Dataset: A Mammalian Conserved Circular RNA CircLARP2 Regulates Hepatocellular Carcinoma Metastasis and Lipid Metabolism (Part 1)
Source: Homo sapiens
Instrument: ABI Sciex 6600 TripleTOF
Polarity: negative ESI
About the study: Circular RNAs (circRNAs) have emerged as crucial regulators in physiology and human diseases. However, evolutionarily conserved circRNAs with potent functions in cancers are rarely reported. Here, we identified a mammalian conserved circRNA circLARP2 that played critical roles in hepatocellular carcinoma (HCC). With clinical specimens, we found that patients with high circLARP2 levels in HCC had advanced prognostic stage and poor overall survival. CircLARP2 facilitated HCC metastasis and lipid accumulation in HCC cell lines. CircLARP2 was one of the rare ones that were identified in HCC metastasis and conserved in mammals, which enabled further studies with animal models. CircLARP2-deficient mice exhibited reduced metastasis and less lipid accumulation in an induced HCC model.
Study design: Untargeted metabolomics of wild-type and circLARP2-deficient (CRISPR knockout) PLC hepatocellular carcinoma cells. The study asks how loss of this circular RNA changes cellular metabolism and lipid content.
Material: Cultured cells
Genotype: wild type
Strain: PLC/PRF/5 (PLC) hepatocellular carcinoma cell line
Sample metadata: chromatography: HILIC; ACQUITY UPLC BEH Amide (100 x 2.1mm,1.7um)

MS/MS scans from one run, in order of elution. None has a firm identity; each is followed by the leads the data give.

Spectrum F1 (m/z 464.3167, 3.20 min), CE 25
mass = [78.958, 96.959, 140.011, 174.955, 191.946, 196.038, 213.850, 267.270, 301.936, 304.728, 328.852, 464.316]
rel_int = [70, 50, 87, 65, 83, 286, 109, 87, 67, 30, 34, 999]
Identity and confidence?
Ion formula C23H47NO6P-; adduct and structure open.

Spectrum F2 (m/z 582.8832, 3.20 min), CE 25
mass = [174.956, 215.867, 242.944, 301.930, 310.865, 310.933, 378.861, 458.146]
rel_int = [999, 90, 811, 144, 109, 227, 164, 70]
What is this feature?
Likely inorganic or metal-containing ion.

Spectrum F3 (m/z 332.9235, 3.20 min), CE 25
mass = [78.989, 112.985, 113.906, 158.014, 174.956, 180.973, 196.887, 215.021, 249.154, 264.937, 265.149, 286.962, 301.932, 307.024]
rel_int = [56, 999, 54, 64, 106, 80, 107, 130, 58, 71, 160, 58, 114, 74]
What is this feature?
Likely inorganic or metal-containing ion. A better scan would help confirm this.
